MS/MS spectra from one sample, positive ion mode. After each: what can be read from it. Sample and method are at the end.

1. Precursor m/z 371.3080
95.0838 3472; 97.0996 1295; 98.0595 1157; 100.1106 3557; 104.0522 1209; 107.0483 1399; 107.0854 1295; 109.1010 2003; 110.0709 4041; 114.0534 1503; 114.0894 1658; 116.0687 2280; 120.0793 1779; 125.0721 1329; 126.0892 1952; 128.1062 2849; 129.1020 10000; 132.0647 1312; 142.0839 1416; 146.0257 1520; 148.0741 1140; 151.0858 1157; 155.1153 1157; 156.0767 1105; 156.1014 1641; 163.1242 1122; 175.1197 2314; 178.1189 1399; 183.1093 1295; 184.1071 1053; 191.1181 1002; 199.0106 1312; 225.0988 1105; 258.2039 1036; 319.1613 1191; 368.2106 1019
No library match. No confident formula. Fragments with one fitting formula: 116.0687 C5H10NO2+, 109.1010 C8H13+, 107.0854 C8H11+, 100.1106 C6H14N+, 97.0996 C7H13+. Observed at 5.0 min.

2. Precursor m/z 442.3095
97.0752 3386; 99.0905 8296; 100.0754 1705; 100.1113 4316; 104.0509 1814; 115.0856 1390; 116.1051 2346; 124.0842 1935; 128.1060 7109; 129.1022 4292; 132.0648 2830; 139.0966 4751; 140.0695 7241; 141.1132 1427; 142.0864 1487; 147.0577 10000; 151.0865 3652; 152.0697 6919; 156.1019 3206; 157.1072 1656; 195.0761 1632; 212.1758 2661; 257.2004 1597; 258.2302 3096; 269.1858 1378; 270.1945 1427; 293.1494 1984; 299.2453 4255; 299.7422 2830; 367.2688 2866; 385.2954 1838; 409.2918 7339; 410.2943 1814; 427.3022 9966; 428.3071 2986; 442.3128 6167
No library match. No confident formula. Fragments with one fitting formula: 115.0856 C5H11N2O+, 100.1113 C6H14N+, 99.0905 C5H11N2+. Observed at 5.1 min.

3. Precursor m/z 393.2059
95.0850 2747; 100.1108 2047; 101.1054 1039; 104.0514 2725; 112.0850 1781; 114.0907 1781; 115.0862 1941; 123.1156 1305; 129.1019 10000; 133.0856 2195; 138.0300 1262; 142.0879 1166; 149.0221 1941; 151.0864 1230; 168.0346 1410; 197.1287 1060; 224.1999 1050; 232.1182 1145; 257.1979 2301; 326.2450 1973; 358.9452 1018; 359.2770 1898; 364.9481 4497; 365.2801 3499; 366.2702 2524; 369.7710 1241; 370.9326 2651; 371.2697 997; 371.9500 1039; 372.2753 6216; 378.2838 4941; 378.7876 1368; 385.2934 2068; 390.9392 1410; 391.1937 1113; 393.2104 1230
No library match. No confident formula. Fragments with one fitting formula: 115.0862 C5H11N2O+, 101.1054 C5H13N2+, 100.1108 C6H14N+. Observed at 5.4 min.

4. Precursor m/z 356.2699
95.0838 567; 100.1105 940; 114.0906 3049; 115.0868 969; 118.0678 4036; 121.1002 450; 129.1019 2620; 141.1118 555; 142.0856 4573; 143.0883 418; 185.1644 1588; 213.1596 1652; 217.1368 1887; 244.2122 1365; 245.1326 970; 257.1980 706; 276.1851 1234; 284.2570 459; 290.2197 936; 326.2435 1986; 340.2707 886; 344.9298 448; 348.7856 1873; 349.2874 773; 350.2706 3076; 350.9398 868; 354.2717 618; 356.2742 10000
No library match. No confident formula. Fragments with one fitting formula: 115.0868 C5H11N2O+, 100.1105 C6H14N+. Observed at 5.4 min.

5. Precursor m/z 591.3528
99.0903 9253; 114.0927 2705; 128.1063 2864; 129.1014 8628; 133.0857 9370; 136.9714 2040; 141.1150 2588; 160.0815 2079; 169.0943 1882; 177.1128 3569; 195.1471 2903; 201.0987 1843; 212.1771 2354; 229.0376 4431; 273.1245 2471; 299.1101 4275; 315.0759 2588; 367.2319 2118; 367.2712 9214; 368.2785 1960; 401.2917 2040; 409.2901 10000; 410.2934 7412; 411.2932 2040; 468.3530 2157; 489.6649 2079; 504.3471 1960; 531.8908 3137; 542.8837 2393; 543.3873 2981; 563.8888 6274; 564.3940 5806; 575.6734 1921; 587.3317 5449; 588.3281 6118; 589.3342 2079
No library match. No confident formula. Losses from the precursor: C6H12O6 to 411.2932. Fragments with one fitting formula: 99.0903 C5H11N2+. Observed at 5.2 min.

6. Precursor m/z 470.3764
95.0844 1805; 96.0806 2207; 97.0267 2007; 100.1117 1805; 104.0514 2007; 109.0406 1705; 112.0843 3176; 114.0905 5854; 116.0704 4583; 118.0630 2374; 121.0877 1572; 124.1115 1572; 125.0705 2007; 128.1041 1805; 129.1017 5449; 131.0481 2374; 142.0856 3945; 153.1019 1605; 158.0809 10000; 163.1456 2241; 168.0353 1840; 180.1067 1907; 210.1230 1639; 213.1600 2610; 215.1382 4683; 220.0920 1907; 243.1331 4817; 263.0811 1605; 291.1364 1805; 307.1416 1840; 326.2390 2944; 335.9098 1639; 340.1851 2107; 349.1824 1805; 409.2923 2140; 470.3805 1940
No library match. No confident formula. Fragments with one fitting formula: 116.0704 C5H10NO2+, 100.1117 C6H14N+. Observed at 5.1 min.

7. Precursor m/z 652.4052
103.0383 1017 = C4H7O3+; 125.0796 1255; 129.1027 1234; 130.0637 952; 133.0847 10000 = C6H13O3+; 162.0445 1125; 168.0343 1710; 173.1283 2598; 174.1339 1926; 175.0963 1493 = C8H15O4+; 177.1120 4395 = C8H17O4+; 195.0791 931 = C14H11O+; 201.1209 1753; 213.1261 1342 = C15H17O+; 220.0896 1082; 221.1416 952; 231.1251 5479; 232.1232 952; 263.1421 6299 = C19H19O+; 265.1660 1364; 294.1929 1342 = C13H28NO6+; 308.0090 952; 314.2045 1840; 326.2447 1537 = C22H32NO+; 331.0800 6318; 332.0806 1493; 362.2846 931; 459.1692 931; 463.2599 4373; 499.3036 2035; 535.3241 931; 573.8955 1537; 575.4064 1234; 631.3452 1666; 635.3867 2944 = C28H59O15+; 652.4078 1061 = precursor
Tentative composition C28H62NO15+. Observed at 5.2 min.

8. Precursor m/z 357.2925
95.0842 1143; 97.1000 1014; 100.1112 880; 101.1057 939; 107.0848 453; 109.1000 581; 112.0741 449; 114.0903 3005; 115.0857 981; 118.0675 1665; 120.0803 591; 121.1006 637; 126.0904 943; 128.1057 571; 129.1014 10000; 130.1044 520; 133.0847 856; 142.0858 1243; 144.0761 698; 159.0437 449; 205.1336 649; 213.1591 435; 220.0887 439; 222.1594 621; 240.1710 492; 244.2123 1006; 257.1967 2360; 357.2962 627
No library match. No confident formula. Fragments with one fitting formula: 115.0857 C5H11N2O+, 101.1057 C5H13N2+, 100.1112 C6H14N+, 97.1000 C7H13+. Observed at 5.3 min.

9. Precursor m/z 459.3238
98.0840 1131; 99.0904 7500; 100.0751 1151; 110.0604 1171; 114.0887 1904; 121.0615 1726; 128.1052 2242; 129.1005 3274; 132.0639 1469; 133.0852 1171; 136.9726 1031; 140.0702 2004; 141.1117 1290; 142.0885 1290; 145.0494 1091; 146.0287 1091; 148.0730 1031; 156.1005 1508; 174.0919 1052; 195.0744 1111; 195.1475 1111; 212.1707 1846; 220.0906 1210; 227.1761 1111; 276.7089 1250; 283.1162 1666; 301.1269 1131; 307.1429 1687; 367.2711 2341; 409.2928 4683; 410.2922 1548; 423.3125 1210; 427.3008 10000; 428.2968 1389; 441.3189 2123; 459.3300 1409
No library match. No confident formula. Losses from the precursor: CH4O to 427.3008. Fragments with one fitting formula: 132.0639 C5H10NO3+, 99.0904 C5H11N2+. Observed at 5.1 min.

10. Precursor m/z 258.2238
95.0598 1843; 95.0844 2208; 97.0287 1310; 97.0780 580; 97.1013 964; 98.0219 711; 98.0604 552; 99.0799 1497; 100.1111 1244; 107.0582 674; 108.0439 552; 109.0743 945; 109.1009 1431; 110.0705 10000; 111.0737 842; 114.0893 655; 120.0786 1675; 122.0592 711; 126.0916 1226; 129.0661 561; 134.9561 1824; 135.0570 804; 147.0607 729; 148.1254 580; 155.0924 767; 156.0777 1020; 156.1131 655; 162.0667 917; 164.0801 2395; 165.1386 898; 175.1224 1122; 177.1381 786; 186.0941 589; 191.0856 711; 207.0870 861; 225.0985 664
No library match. No confident formula. Fragments with one fitting formula: 100.1111 C6H14N+, 97.1013 C7H13+. Observed at 5.0 min.

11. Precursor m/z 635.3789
112.0864 718; 116.0702 614; 129.1024 562; 130.0646 541; 133.0856 10000 = C6H13O3+ from *CCOCCOCCO; 134.0891 936; 136.0746 905; 166.0843 614; 173.1294 936 = C13H17+; 175.0968 541 = C8H15O4+; 175.1189 2217; 177.1122 3110 = C8H17O4+ from *CCOCCOCCOCCO; 178.1147 916; 188.0930 707; 201.1219 739; 202.1233 572; 221.1373 707 = C10H21O5+ from *CCOCCOCCOCCOCCO; 237.1097 728 = C13H17O4+; 263.1427 1925 = C19H19O+; 265.1635 905 = C12H25O6+ from *CCOCCOCCOCCOCCOCCO; 269.1856 739 = C19H25O+; 279.1716 1197 = C20H23O+; 307.1639 707 = C21H23O2+; 347.1589 1311 = C23H23O3+; 350.1793 666; 351.1677 1675; 352.1652 936; 353.2180 551 = C16H33O8+ from *CCOCCOCCOCCOCCOCCOCCOCCO; 463.2584 1373; 464.2610 593; 465.2559 770; 498.3022 604; 618.3618 624; 632.3596 1197; 633.3690 1041; 635.3855 1509 = precursor
Likely HO-PEG14-OH, OCCOCCOCCOCCOCCOCCOCCOCCOCCOCCOCCOCCOCCOCCO (C28H58O15, [M+H]+). Observed at 5.2 min.
Possible structures for C28H58O15 [M+H]+ (probability): HO-PEG14-OH, OCCOCCOCCOCCOCCOCCOCCOCCOCCOCCOCCOCCOCCOCCO, p=83%; other, p=17%

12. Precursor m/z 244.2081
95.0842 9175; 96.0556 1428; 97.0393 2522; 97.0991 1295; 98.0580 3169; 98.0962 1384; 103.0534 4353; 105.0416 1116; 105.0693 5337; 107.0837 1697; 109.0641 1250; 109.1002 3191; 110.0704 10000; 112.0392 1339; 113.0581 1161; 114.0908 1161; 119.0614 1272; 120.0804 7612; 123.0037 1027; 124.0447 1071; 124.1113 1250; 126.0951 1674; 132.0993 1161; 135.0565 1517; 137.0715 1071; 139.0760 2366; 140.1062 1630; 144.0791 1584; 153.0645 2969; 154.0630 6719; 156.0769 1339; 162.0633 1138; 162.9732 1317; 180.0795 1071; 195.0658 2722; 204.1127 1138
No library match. No confident formula. Fragments with one fitting formula: 98.0962 C6H12N+, 97.0991 C7H13+. Observed at 5.2 min.

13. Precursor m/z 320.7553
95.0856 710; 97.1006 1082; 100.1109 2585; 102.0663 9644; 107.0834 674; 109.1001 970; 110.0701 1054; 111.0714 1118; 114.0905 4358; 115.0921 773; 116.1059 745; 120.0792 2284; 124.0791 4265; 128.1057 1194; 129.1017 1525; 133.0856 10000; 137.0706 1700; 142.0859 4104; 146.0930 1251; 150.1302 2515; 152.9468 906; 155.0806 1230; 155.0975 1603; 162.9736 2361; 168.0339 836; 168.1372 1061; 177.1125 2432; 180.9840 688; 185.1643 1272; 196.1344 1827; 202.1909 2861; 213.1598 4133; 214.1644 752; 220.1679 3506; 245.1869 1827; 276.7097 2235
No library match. No confident formula. Fragments with one fitting formula: 100.1109 C6H14N+, 97.1006 C7H13+, 95.0856 C7H11+. Observed at 5.1 min.

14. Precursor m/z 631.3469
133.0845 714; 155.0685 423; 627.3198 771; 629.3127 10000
Tentative composition C28H55O15+. This scan alone may not settle the call. Much of the strong signal is not assigned to this ion. Observed at 5.1 min.

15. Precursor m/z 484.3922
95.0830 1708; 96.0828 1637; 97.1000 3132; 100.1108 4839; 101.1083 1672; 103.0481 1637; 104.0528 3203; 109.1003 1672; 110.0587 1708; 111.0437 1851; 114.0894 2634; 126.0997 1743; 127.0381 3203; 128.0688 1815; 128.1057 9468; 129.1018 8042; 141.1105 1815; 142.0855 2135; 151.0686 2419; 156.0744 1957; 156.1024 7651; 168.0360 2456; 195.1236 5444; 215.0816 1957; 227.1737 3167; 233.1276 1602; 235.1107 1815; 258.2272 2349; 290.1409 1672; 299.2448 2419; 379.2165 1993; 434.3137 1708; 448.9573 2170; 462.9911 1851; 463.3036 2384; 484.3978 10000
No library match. No confident formula. Fragments with one fitting formula: 103.0481 C3H7N2O2+, 101.1083 C5H13N2+, 100.1108 C6H14N+, 97.1000 C7H13+. Observed at 5.1 min.

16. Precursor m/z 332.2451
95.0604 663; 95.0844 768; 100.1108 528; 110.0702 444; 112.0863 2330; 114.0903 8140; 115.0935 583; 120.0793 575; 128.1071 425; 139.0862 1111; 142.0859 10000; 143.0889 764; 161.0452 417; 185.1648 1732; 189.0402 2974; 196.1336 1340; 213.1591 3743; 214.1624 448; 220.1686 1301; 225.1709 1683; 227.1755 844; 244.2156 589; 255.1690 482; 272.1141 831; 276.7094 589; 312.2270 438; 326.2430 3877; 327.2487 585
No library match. No confident formula. Fragments with one fitting formula: 100.1108 C6H14N+, 95.0604 C5H7N2+. Observed at 5.1 min.

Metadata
Organism: Photorhabdus or Xenorhabdus
Instrument: impact
Preparation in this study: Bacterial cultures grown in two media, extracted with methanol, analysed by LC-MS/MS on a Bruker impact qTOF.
Method: Bruker impact qTOF LC-MS/MS
Material: bacterial culture extract
Extract: methanol
Project: PhotoXeno Thai screen
Keywords: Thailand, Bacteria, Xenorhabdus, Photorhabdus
